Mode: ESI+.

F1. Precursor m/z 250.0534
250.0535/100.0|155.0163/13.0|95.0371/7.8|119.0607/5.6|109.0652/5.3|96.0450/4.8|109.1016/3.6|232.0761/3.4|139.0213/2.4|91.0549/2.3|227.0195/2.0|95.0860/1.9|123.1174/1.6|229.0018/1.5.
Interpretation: Small ions: 96.0450 C5H6NO+, 91.0549 C7H7+. Often a marker: 91.0549 (benzyl or tropylium); isomers are possible. Retention 1.6 min.

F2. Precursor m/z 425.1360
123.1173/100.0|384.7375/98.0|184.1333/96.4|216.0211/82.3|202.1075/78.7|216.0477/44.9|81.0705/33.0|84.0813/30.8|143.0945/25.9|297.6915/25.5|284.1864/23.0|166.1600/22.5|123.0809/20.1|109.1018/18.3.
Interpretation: Small ions: 166.1600 C11H20N+, 123.1173 C9H15+, 109.1018 C8H13+, 84.0813 C5H10N+, 81.0705 C6H9+. Often a marker: 84.0813 (lysine or pipecolate immonium); isomers are possible. The spectrum may be mixed. Retention 1.7 min.

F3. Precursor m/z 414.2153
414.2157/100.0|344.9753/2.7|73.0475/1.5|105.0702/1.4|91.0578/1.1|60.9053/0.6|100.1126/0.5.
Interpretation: Best ion formula, uncertain: C21H33KN3O3+. This ion alone may not settle the call. Retention 1.3 min.

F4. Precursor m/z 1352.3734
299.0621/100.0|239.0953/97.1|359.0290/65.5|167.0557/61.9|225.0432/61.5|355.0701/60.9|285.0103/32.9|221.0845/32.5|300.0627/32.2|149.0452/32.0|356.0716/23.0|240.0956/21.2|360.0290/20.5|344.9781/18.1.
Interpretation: Likely siloxane background ion. Retention 2.2 min.

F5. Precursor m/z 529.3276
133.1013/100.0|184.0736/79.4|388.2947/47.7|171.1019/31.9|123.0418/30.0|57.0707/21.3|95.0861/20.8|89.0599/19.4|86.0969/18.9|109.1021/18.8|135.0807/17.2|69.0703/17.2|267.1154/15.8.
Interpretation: Formula candidates: C30H45N2O6+ (score 0.52, explains 92%). Under C30H45N2O6+: fragment formulas: 267.1154 C16H15N2O2+, 171.1019 C9H15O3+, 135.0807 C9H11O+, 133.1013 C10H13+, 109.1021 C8H13+, 95.0861 C7H11+, 86.0969 C5H12N+, 69.0703 C5H9+, 57.0707 C4H9+. Retention 2.9 min.

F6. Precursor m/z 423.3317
89.0603/100.0 C4H9O2+|133.0862/33.2 C6H13O3+|85.1018/28.1 C6H13+|71.0862/23.6 C5H11+|57.0707/21.8 C4H9+|177.1121/7.3 C8H17O4+|73.0655/5.4 C4H9O+|83.0861/5.2 C6H11+|85.0290/4.0 C4H5O2+|69.0706/3.7|331.2619/3.5|109.1016/3.4|179.1431/2.9|107.0704/2.5.
Interpretation: [M+H]+ of C22H46O7; a weak lead is CCCCCCCCCCOCCOCCOCCOCCOCCOCCO or something close to it. Likely class: Organooxygen compounds. Retention 2.3 min.
Possible structures for C22H46O7 [M+H]+ (probability): CCCCCCCCCCOCCOCCOCCOCCOCCOCCO (0.59); something else (0.41)

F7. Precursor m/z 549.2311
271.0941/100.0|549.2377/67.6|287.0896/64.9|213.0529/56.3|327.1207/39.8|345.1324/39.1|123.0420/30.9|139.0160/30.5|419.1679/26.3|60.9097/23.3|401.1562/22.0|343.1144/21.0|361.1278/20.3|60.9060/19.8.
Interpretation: No confident match or formula. Retention 1.3 min.

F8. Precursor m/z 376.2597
376.2599/100.0 C21H34N3O3+ (precursor)|302.1866/10.3 C17H24N3O2+|293.1861/6.3 C16H25N2O3+|292.2023/4.0 C16H26N3O2+ (piece *Nc1cc(NC(=O)C(C)(C)C)cc(NC(=O)C(C)(C)C)c1)|57.0707/2.9 C4H9+ (piece *C(C)(C)C)|209.1289/2.7 C11H17N2O2+|358.2504/1.8 C21H32N3O2+|275.1751/0.9 C16H23N2O2+ (piece *c1cc(NC(=O)C(C)(C)C)cc(NC(=O)C(C)(C)C)c1)|301.6814/0.7|60.9076/0.5.
Interpretation: Likely CC(C)(C)C(=O)Nc1cc(NC(=O)C(C)(C)C)cc(NC(=O)C(C)(C)C)c1 (C21H33N3O3, [M+H]+). Likely class: Benzene and substituted derivatives. Retention 1.5 min.
Possible structures for C21H33N3O3 [M+H]+ (probability): CC(C)(C)C(=O)Nc1cc(NC(=O)C(C)(C)C)cc(NC(=O)C(C)(C)C)c1 (0.76); something else (0.24)

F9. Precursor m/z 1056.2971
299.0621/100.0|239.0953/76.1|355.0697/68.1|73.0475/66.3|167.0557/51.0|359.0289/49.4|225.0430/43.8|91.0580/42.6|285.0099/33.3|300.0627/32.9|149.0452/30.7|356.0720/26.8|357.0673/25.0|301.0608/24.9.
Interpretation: Likely siloxane background ion. Retention 2.6 min.

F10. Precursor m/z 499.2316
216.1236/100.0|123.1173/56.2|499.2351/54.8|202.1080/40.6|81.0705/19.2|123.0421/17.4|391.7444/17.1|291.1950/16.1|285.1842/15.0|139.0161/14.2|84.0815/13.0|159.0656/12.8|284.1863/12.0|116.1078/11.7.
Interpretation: Small ions: 123.1173 C9H15+, 116.1078 C6H14NO+, 84.0815 C5H10N+, 81.0705 C6H9+. The spectrum may be mixed. Retention 1.4 min.

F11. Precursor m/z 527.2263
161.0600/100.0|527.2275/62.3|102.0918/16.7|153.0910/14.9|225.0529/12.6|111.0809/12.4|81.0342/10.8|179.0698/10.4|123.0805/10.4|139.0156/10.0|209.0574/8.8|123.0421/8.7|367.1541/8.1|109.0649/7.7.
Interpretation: Small ions: 111.0809 C7H11O+, 102.0918 C5H12NO+, 81.0342 C5H5O+. Retention 1.3 min.

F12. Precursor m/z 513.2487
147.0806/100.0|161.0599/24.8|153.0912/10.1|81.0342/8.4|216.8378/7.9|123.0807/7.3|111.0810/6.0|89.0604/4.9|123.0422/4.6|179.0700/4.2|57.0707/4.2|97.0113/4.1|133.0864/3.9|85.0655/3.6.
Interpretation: Formula candidates: C29H37O8+ (score 0.76, explains 83%). Top candidate: [M+H]+ of C29H36O8. Under C29H37O8+: main product ions: 161.0599 C10H9O2+, 153.0912 C9H13O2+, 147.0806 C10H11O+, 123.0807 C8H11O+, 111.0810 C7H11O+, 81.0342 C5H5O+, 57.0707 C4H9+. Retention 1.6 min.

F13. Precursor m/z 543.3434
59.0611/100.0 C2H7N2+|184.0733/3.0|495.8376/2.4.
Interpretation: Best ion formula, uncertain: C31H47N2O6+. This ion alone may not settle the call. Retention 2.8 min.

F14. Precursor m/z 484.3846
89.0603/100.0 C4H9O2+|133.0862/51.4 C6H13O3+|85.1018/25.4 C6H13+|71.0863/21.3 C5H11+|57.0707/17.8 C4H9+|177.1121/15.0 C8H17O4+|73.0654/5.8 C4H9O+|141.1639/5.1 C10H21+|99.1172/4.6 C7H15+|229.2163/4.4 C14H29O2+|185.1903/4.4 C12H25O+|467.3556/3.9|83.0861/3.7|117.0914/3.7.
Interpretation: [M+NH4]+ of C24H50O8; a weak lead is CCCCCCCCCCOCCOCCOCCOCCOCCOCCOCCO or something close to it. Likely class: Organooxygen compounds. Retention 2.2 min.
Possible structures for C24H50O8 [M+NH4]+ (probability): CCCCCCCCCCOCCOCCOCCOCCOCCOCCOCCO (0.68); something else (0.32)

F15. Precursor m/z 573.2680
271.0941/100.0 C14H16NaO4+|213.0525/82.2 C11H10NaO3+|123.0420/82.1 C5H8NaO2+|139.0155/69.7|367.1523/65.1 C20H24NaO5+|311.1239/55.0|197.0566/50.3|60.9128/45.3|425.1978/36.1|181.0832/33.1|225.0521/32.7 C12H10NaO3+|253.0829/31.1|211.0735/30.7 C12H12NaO2+|441.1912/30.7 C23H30NaO7+.
Interpretation: Best ion formula, uncertain: C29H42NaO10+. This scan alone may not settle the call. Retention 1.4 min.

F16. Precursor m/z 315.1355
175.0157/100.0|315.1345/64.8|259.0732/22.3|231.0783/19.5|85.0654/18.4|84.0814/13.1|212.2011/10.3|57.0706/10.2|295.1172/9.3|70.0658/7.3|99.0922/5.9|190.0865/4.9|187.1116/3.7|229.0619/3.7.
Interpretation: Mass differences fit C4H8 to 259.0732. Small ions: 99.0922 C5H11N2+, 85.0654 C5H9O+, 84.0814 C5H10N+, 70.0658 C4H8N+, 57.0706 C4H9+. Retention 2.0 min.

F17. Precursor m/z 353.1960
147.0806/100.0 C10H11O+|111.0809/15.7 C7H11O+|165.0913/9.3 C10H13O2+|153.0912/7.3 C9H13O2+|85.0654/7.2 C5H9O+|81.0705/6.0 C6H9+|171.1020/6.0 C9H15O3+|57.0706/5.7 C4H9+|83.0861/4.3 C6H11+|93.0704/4.2 C7H9+|109.0654/3.7|69.0341/3.4|95.0862/3.1|103.0395/3.0.
Interpretation: Ion C19H29O6+, likely [M+H]+ of C19H28O6; structure open. Retention 2.1 min.

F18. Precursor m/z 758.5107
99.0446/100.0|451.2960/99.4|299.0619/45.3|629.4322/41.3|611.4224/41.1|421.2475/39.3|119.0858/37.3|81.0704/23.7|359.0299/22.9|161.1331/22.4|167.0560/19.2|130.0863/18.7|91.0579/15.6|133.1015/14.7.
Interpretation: Small ions: 161.1331 C12H17+, 133.1015 C10H13+, 119.0858 C9H11+, 99.0446 C5H7O2+, 81.0704 C6H9+. Retention 2.7 min.

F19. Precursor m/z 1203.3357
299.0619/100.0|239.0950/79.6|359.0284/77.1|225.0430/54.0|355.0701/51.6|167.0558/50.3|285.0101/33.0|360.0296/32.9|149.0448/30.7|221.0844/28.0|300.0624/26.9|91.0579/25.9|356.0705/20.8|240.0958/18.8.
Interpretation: Likely siloxane background ion. Retention 3.0 min.

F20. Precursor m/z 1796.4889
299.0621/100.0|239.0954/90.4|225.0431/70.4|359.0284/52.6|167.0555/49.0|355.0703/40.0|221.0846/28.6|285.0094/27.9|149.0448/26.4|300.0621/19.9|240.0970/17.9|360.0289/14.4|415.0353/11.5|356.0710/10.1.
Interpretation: Likely siloxane background ion. Retention 2.3 min.

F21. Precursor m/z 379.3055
89.0603/100.0 C4H9O2+|133.0862/36.4 C6H13O3+|85.1018/29.2 C6H13+|71.0862/26.2 C5H11+|57.0706/25.1 C4H9+|216.0607/10.5|109.1015/9.1 C8H13+|83.0863/7.9 C6H11+|69.0706/6.4 C5H9+|123.1173/5.3 C9H15+|95.0860/4.7 C7H11+|177.1122/4.4 C8H17O4+|73.0654/4.3 C4H9O+|239.1489/3.5.
Interpretation: [M+H]+ of C20H42O6; a weak lead is 2-[2-[2-[2-(2-decoxyethoxy)ethoxy]ethoxy]ethoxy]ethanol, CCCCCCCCCCOCCOCCOCCOCCOCCO or something close to it. Likely class: Organooxygen compounds. Retention 2.3 min.
Possible structures for C20H42O6 [M+H]+ (probability): 2-[2-[2-[2-(2-decoxyethoxy)ethoxy]ethoxy]ethoxy]ethanol, CCCCCCCCCCOCCOCCOCCOCCOCCO (0.61); CCCCCCC(C)CCOCCOCCOCCOCCOCCO (0.03); something else (0.36)

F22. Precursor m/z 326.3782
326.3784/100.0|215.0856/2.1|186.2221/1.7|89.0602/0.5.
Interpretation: Ion formula C22H48N+; adduct and structure open. Retention 2.2 min.

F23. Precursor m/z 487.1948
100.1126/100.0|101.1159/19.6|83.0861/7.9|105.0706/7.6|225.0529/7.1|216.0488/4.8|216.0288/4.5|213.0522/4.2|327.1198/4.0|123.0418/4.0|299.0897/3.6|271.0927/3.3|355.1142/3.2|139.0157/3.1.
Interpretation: Small ions: 105.0706 C8H9+, 100.1126 C6H14N+, 83.0861 C6H11+. The spectrum may be mixed. Retention 1.3 min.

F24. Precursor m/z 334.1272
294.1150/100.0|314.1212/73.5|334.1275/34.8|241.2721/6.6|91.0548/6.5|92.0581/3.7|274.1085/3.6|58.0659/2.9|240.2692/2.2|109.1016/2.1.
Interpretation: Mass differences fit HF to 314.1212. Small ions: 91.0548 C7H7+. Retention 2.4 min.

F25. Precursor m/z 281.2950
281.2953/100.0 C18H37N2+ (precursor)|85.0769/0.8 C4H9N2+|95.0859/0.7 C7H11+|109.1018/0.5 C8H13+.
Interpretation: Best ion formula, uncertain: C18H37N2+. Retention 2.4 min.

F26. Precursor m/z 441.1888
215.9128/100.0|119.0496/50.3 C8H7O+|123.1175/39.9 C9H15+|305.1013/33.2 C14H18NaO6+|123.0422/33.1 C5H8NaO2+|216.1240/31.2|102.0919/30.6|139.0160/26.9|334.7278/26.8|202.1080/23.8|213.0521/22.0 C11H10NaO3+|195.0995/19.5 C9H16NaO3+|253.0837/16.6 C14H14NaO3+|183.0624/16.2.
Interpretation: Best ion formula, uncertain: C23H30NaO7+. This ion alone may not settle the call. The spectrum may be mixed. Retention 1.3 min.

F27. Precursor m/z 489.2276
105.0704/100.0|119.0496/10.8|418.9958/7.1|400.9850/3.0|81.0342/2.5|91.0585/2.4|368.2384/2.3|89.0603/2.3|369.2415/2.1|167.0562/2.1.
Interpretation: Small ions: 105.0704 C8H9+. Formula candidates: C22H37N2O8S+ (score 0.10, explains 82%). Retention 2.2 min.

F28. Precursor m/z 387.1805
105.0703/100.0 C8H9+|85.0290/17.7 C4H5O2+|331.1314/12.4|268.2639/6.2|175.0155/3.9|275.0674/2.2|95.0861/2.2.
Interpretation: Ion C22H27O6+, likely [M+H]+ of C22H26O6; structure open. Retention 2.4 min.
Possible structures for C22H26O6 [M+H]+ (probability): Cc1ccc(C2OC3COC(c4ccc(C)cc4)OC3C(C(O)CO)O2)cc1 (0.51); Cc1ccc(C2OCC(C(O)C(O)C3COC(c4ccc(C)cc4)O3)O2)cc1 (0.05); something else (0.44)

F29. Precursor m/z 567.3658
567.3666/100.0 C30H51N2O8+ (precursor)|202.1077/75.0 C9H16NO4+|485.2862/63.7 C24H41N2O8+|123.1170/20.3 C9H15+|84.0814/15.7 C5H10N+|215.2259/12.4|324.2168/11.0 C18H30NO4+|284.1856/10.5 C15H26NO4+|166.1595/8.4 C11H20N+|228.1232/5.6 C11H18NO4+|367.2607/5.3 C20H35N2O4+|327.2293/4.7 C17H31N2O4+|123.0424/4.4|215.2521/4.2.
Interpretation: Ion C30H51N2O8+, likely [M+H]+ of C30H50N2O8; structure open. Retention 1.7 min.

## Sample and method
Organism or sample type: Danio rerio
Acquired on: Thermo Q Exactive HF-X Orbitrap
Run details: material: muscle; method: reversed phase C18, positive/negative switching, lipidomics; genotype: tango2 mutant; time: 4 weeks; chromatography: Reversed phase; ACQUITY UPLC BEH C18 (100 x 2.1mm,1.7um)
Title: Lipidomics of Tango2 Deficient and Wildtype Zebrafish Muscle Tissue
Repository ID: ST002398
